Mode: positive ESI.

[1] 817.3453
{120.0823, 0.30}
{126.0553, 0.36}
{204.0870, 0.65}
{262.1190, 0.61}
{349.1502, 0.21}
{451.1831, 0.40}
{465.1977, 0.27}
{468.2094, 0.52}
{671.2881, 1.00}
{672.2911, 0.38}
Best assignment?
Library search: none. Formula: undetermined. Mass differences fit C6H10O4 to 671.2881. By mass alone: 126.0553 C6H8NO2+. RT 0.6 min.

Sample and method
Species: Acinonyx jubatus
Instrument: maXis
Preparation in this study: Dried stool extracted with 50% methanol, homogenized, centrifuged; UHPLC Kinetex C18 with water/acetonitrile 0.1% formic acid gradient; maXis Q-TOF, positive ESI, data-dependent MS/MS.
Material: feces
Health: healthy
Treatment: Special Beef diet
Title: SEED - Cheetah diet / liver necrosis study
